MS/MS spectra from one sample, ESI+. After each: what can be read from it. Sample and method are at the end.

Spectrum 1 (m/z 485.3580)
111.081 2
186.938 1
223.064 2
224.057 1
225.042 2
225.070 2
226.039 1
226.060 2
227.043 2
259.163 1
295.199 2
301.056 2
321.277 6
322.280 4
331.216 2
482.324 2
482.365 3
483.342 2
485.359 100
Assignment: The ion is C29H50NaO4+. This ion alone may not settle the call. Elutes at 632 s.

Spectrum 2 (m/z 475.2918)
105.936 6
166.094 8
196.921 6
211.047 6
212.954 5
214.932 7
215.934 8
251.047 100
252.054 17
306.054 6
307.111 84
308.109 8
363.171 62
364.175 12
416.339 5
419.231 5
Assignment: The ion is C28H44O4P+. A better scan would help confirm this. Elutes at 612 s.

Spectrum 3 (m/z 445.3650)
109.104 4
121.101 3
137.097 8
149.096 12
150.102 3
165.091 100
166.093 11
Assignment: C29H49O3+; most likely C29H48O3 as [M+H]+. No structure assigned. A better scan would help confirm this. Estimated probability 0.82. Elutes at 671 s.
Peaks:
165.091 C10H13O2+
149.096 C10H13O+
Structure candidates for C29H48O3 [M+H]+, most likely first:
15% Cc1c(C)c2c(c(C)c1O)CC(=O)C(C)(CCCC(C)CCCC(C)CCCC(C)C)O2
6% Cc1c(C)c2c(c(C)c1O)CCC(C)(CCCC(C)CCCC(C)CCCC1(C)CO1)O2 (in silico)
79% none of these

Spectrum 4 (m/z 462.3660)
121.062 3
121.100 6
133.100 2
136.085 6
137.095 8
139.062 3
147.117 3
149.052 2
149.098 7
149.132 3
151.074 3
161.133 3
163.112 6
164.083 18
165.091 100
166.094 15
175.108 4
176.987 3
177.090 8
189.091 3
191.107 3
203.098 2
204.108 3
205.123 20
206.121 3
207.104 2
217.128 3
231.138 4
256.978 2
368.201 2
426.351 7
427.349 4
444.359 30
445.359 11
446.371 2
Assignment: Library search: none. Formula candidates: C25H53NO4P+ (62% of fragment height). Low-mass fragments fit 121.100 C9H13+. Elutes at 672 s.

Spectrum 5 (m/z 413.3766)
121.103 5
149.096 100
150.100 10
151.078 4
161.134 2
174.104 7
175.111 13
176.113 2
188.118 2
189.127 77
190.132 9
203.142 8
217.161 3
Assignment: [M+H-H2O]+ of C29H50O2; a weak lead is alpha-Tocopherol, Cc1c(C)c2c(c(C)c1O)CCC(C)(CCCC(C)CCCC(C)CCCC(C)C)O2 or something close to it. Estimated probability 0.51. Elutes at 660 s.
Peaks:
203.142 C14H19O+
189.127 C13H17O+
175.111 C12H15O+
149.096 C10H13O+
Structure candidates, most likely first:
51% alpha-Tocopherol, Cc1c(C)c2c(c(C)c1O)CCC(C)(CCCC(C)CCCC(C)CCCC(C)C)O2 as [M+H-H2O]+
4% 2,5,7,8-tetramethyl-2-(4,8,12-trimethyltridecyl)chromene, Cc1cc(C)c2c(c1C)OC(C)(CCCC(C)CCCC(C)CCCC(C)C)C=C2 as [M+H]+ (in silico)
3% 2-hexadecyl-2,5,7,8-tetramethyl-3,4-dihydrochromen-6-ol, CCCCCCCCCCCCCCCCC1(C)CCc2c(C)c(O)c(C)c(C)c2O1 as [M+H-H2O]+
3% Cc1cc(C)c2c(c1C)OC(C)(CCCC(C)CCCC(C)CCCC(C)C)C(O)C2 as [M+H-H2O]+
3% Cc1c(C)c2c(c(C)c1O)CC(C)(CCCC(C)CCCC(C)CCCC(C)C)OC2 as [M+H-H2O]+
36% none of these

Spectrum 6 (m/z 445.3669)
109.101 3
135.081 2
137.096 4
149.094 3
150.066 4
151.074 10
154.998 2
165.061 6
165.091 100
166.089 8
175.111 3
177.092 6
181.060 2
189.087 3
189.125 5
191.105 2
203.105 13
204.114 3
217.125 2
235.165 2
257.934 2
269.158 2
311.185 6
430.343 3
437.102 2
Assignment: C29H49O3+; most likely C29H48O3 as [M+H]+. No structure assigned. Estimated probability 0.87. Elutes at 628 s.
Peaks:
203.105 C13H15O2+
165.091 C10H13O2+
151.074 C9H11O2+
137.096 C9H13O+
Structure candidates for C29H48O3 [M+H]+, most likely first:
9% Cc1c(C)c2c(c(C)c1O)CCC(C)(CCCC(C)CCCC(C)CCCC(C)C=O)O2 (in silico)
4% Cc1c(C)c2c(c(C)c1O)CCC(C)(CCCC(C)CCCC(C)CCCC1(C)CO1)O2 (in silico)
3% Cc1c(C)c2c(c(C)c1O)CC(=O)C(C)(CCCC(C)CCCC(C)CCCC(C)C)O2
84% none of these

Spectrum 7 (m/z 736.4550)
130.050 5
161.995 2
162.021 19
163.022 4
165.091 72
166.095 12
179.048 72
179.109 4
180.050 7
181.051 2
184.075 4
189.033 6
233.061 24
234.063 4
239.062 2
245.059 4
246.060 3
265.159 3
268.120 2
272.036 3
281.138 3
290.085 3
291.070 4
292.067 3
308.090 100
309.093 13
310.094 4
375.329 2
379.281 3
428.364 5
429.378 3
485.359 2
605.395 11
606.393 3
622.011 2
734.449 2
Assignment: C39H66N3O8S+; most likely C39H65N3O8S as [M+H]+. No structure assigned. Estimated probability 0.89. Elutes at 642 s.
Peaks:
233.061 C11H11N3OS+•
165.091 C10H13O2+
162.021 C5H8NO3S+
130.050 C5H8NO3+

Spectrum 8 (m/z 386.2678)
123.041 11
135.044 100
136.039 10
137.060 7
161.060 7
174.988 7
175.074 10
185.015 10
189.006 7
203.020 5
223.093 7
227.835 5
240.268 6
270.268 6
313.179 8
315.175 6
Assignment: C24H36NO3+; most likely C24H35NO3 as [M+H]+. No structure assigned. Class: Benzodioxoles. Estimated probability 0.73. Elutes at 626 s.
Peaks:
313.179 C20H25O3+
161.060 C10H9O2+
137.060 C8H9O2+
136.039 C7H6NO2+
135.044 C8H7O2+
Structure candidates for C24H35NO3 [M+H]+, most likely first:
8% CC(C)CNC(=O)CCC=CCCCCCCC=Cc1ccc2c(c1)OCO2 (in silico)
4% CC(C)CNC(=O)C=CCCCCCCCCC=Cc1ccc2c(c1)OCO2
88% none of these

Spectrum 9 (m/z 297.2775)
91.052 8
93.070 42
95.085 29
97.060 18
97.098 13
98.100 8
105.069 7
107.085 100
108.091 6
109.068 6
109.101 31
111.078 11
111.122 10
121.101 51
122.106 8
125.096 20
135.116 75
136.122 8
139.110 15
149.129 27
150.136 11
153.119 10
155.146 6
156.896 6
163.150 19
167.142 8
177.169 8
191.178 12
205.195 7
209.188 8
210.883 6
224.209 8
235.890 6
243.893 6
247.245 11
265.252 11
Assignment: Likely the lipid FA 18:1 methyl ester (C19H36O2, [M+H]+). Estimated probability 0.88. Elutes at 668 s.
Peaks:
265.252 C18H33O+
167.142 C11H19O+
135.116 C10H15+
125.096 C8H13O+
121.101 C9H13+
109.101 C8H13+
107.085 C8H11+
105.069 C8H9+
95.085 C7H11+
93.070 C7H9+

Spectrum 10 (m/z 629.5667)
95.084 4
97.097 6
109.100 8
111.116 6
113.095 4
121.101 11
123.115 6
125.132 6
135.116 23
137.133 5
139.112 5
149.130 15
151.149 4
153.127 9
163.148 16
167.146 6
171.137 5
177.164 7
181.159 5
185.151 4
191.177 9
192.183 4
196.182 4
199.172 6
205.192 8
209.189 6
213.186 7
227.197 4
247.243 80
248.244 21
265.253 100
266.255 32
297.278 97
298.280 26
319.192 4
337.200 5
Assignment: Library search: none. No confident formula. Low-mass fragments fit 163.148 C12H19+, 153.127 C10H17O+, 139.112 C9H15O+, 135.116 C10H15+, 125.132 C9H17+, 121.101 C9H13+, 111.116 C8H15+, 109.100 C8H13+. Elutes at 671 s.

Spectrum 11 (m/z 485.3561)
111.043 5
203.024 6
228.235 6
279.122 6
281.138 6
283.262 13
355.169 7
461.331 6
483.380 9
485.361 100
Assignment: The ion is C29H50NaO4+. This ion alone may not settle the call. Elutes at 701 s.

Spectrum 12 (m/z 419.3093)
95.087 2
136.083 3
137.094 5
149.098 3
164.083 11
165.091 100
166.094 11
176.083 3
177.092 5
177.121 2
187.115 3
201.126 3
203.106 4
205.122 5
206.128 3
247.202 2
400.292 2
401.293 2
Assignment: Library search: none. Formula candidates: C21H43N2O6+ (67% of fragment height). Low-mass fragments fit 165.091 C10H13O2+. Elutes at 643 s.

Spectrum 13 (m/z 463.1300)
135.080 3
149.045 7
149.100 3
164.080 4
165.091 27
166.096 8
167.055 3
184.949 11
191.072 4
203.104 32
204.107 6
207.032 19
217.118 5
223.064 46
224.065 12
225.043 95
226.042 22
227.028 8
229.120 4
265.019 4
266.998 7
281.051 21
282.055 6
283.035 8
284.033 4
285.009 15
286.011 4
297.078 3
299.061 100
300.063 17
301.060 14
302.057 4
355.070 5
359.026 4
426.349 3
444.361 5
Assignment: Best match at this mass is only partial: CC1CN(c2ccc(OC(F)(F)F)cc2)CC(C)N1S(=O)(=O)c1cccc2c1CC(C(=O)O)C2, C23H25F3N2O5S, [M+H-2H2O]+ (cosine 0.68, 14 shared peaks). No confident formula. Elutes at 632 s.

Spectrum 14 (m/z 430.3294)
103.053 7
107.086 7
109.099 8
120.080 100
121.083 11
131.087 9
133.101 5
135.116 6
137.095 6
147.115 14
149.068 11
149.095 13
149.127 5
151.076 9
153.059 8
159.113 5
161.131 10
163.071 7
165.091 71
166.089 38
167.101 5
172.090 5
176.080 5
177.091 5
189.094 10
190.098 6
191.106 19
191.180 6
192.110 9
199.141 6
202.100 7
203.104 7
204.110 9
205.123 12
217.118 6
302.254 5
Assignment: Likely the lipid FA 18:1 amide of phenylalanine (C27H43NO3, [M+H]+). Estimated probability 0.75. Elutes at 708 s.
Peaks:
205.123 C13H17O2+
191.106 C12H15O2+
165.091 C10H13O2+
151.076 C9H11O2+
149.095 C10H13O+
147.115 C11H15+
137.095 C9H13O+
135.116 C10H15+
133.101 C10H13+
120.080 C8H10N+
107.086 C8H11+

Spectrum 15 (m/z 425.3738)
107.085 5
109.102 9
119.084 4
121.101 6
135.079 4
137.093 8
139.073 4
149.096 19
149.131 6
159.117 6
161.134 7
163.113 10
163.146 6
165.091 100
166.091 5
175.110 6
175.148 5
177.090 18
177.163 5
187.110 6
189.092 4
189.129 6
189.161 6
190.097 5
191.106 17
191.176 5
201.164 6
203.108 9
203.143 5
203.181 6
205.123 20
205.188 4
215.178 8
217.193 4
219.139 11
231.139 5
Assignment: Ion formula probably C30H49O+. A better scan would help confirm this. Some main peaks are unassigned, so the spectrum may be mixed. Elutes at 707 s.

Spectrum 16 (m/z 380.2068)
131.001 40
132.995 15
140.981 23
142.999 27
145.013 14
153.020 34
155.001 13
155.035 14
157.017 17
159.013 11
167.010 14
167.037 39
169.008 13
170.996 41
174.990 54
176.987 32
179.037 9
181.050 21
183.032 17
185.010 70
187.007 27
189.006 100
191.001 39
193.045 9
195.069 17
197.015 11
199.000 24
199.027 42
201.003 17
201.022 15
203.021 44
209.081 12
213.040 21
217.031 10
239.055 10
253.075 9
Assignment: Likely metal adduct ion. Estimated probability 0.60. Elutes at 710 s.

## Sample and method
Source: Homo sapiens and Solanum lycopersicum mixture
MS platform: maXis
Sample metadata: extract: 70/30 methanol/water, SPE Oasis HLB; serum percent: 75; material: mixture of human serum (NIST SRM 1950), human fecal extracts and tomato seedling extract
Data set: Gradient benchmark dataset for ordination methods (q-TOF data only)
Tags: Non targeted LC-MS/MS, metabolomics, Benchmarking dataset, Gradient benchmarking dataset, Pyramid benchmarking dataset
